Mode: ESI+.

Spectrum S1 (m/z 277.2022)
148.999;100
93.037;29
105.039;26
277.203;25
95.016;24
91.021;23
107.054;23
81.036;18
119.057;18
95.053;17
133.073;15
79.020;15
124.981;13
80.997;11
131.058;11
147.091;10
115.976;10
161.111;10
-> Ion formula probably C14H29O5+. The call may need more than this one scan. Some main peaks are unassigned, so the spectrum may be mixed. It comes off at 5.4 min.

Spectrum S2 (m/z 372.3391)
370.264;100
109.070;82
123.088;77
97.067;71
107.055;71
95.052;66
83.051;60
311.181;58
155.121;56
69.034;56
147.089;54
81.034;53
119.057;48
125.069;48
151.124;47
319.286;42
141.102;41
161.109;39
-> Unassigned. It comes off at 5.5 min.

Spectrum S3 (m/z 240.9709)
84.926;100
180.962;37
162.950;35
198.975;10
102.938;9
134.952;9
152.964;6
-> Reads as inorganic or metal-containing ion. It comes off at 5.5 min.

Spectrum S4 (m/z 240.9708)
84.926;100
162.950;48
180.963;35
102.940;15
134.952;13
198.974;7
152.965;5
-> Reads as inorganic or metal-containing ion. It comes off at 5.5 min.

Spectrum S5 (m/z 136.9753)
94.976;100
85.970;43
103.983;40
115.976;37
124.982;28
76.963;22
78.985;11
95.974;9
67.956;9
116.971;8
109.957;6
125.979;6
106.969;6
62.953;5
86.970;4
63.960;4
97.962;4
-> Reads as inorganic or metal-containing ion. It comes off at 5.5 min.

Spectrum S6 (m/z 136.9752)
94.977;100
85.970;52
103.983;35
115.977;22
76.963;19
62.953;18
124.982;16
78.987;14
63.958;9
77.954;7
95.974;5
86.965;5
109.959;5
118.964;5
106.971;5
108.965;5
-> Reads as inorganic or metal-containing ion. It comes off at 5.5 min.

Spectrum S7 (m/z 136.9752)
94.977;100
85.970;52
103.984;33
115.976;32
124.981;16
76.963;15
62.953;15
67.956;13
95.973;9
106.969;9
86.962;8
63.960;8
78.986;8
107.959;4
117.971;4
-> Reads as inorganic or metal-containing ion. It comes off at 5.6 min.

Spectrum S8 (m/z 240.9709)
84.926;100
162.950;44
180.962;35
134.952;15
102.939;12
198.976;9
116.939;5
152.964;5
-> Reads as inorganic or metal-containing ion. It comes off at 5.6 min.

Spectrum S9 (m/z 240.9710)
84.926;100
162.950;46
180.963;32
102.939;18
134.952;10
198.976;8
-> Reads as inorganic or metal-containing ion. It comes off at 5.6 min.

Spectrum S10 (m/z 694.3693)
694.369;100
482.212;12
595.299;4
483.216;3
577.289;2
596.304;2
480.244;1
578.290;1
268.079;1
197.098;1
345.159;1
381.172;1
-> [M+Na]+ of C36H53N3O9, probably palmyramide A, CCCC1OC(=O)C(C(C)C)N=C(O)C(C(C)C)N(C)C(=O)C2CCCN2C(=O)C(Cc2ccccc2)OC(=O)C(C)OC(=O)C1(C)C. It comes off at 5.7 min.
Ranked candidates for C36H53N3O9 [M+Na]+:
  palmyramide A, CCCC1OC(=O)C(C(C)C)N=C(O)C(C(C)C)N(C)C(=O)C2CCCN2C(=O)C(Cc2ccccc2)OC(=O)C(C)OC(=O)C1(C)C, p=0.76
  something else, p=0.24

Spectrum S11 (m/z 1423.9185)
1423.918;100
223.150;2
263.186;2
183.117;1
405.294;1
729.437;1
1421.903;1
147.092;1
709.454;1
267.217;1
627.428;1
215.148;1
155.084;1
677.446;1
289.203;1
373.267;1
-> Ion formula probably C75H132NaO23+. Another ion of the same compound would help confirm this. It comes off at 6.3 min.
Peaks:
  183.117: C14H15+
  223.150: C17H19+
  263.186: C13H27O5+
  289.203: C15H29O5+
  373.267: C22H38NaO3+
  405.294: C23H42NaO4+
  1423.918: C75H132NaO23+ precursor

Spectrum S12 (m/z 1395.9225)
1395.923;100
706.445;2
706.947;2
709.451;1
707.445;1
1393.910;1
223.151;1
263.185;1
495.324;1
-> Ion formula C74H132NaO22+; adduct and structure open. Another ion of the same compound would help confirm this. It comes off at 6.4 min.

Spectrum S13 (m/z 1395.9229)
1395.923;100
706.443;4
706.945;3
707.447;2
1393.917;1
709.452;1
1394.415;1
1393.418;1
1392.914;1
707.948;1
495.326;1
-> Ion formula C74H132NaO22+; adduct and structure open. Another ion of the same compound would help confirm this. It comes off at 6.4 min.

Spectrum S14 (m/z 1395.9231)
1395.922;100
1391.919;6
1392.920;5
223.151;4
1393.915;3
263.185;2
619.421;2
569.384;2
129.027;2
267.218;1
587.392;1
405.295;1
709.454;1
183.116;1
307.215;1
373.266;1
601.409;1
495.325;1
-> Ion formula C74H132NaO22+; adduct and structure open. Another ion of the same compound would help confirm this. It comes off at 6.5 min.

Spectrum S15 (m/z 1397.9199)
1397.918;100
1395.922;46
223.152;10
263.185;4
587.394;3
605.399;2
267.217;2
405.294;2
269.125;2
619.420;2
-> Ion formula C77H130NaO20+; adduct and structure open. Another ion of the same compound would help confirm this. It comes off at 6.5 min.

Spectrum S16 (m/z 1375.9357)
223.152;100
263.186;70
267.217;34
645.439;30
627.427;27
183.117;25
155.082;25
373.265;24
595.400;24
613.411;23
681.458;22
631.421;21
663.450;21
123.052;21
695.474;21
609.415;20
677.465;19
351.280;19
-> [M+H]+ of C77H130O20; a weak lead is swinholide B, COC1CC(C)OC(CCC(C)C(O)C(C)C2OC(=O)C=CC(C)=CCC(O)CC3C=CCC(CC(OC)C(C)C(O)CC(O)C(C)C(C(C)C(O)C(C)CCC4CC(OC)CC(C)O4)OC(=O)C=CC(C)=CCC(O)CC4C=CCC(CC(OC)CC(O)CC(O)C2C)O4)O3)C1 or something close to it. Some main peaks are unassigned, so the spectrum may be mixed. It comes off at 6.6 min.

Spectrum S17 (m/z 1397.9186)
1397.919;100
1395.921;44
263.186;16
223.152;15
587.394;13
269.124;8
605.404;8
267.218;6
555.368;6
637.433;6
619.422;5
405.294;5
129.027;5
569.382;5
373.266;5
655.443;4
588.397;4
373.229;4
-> Ion formula C77H130NaO20+; adduct and structure open. Another ion of the same compound would help confirm this. It comes off at 6.6 min.

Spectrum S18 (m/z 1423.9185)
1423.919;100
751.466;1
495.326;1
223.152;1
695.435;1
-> Ion formula probably C75H132NaO23+. Another ion of the same compound would help confirm this. It comes off at 6.6 min.

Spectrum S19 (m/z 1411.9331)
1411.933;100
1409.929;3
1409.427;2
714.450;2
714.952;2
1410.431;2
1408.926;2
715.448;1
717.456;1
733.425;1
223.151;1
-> Ion formula probably C78H132NaO20+. This scan alone may not settle the call. It comes off at 6.8 min.

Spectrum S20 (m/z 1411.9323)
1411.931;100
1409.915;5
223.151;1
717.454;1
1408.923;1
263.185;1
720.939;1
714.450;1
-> Ion formula probably C78H132NaO20+. This scan alone may not settle the call. It comes off at 6.9 min.

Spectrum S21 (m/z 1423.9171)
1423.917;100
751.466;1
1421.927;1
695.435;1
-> Ion formula probably C75H132NaO23+. Another ion of the same compound would help confirm this. It comes off at 6.9 min.

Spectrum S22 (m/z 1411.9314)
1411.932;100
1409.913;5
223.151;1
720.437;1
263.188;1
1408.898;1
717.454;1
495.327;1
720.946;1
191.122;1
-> Ion formula probably C78H132NaO20+. This scan alone may not settle the call. It comes off at 6.9 min.

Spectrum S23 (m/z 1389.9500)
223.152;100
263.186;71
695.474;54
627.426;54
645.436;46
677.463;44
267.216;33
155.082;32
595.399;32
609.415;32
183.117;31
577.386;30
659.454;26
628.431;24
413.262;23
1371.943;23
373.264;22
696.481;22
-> [M+H]+ of C78H132O20; a weak lead is COC1CC(C)OC(CCC(C)C(O)C(C)C2OC(=O)C=CC(C)=CCC(O)CC3C=CCC(CC(OC)C(C)C(O)CC(O)C(C)C(O)C(C)C(C(C)CCC4CC(OC)CC(C)O4)OC(=O)C=CC(C)=CCC(O)CC4C=CCC(CC(OC)C(C)C(O)CC(O)C2C)O4)O3)C1 or something close to it. Some main peaks are unassigned, so the spectrum may be mixed. It comes off at 6.9 min.

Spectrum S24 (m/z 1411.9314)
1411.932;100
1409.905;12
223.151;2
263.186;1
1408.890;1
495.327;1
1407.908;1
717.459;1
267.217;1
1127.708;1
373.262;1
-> Ion formula probably C78H132NaO20+. This scan alone may not settle the call. It comes off at 7.0 min.

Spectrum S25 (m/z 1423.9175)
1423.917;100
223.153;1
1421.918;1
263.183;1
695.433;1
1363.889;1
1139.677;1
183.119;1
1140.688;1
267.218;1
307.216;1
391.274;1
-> Ion formula probably C75H132NaO23+. Another ion of the same compound would help confirm this. It comes off at 7.0 min.

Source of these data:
Species: Cyanobacteria
Mass spectrometer: maXis
Sample: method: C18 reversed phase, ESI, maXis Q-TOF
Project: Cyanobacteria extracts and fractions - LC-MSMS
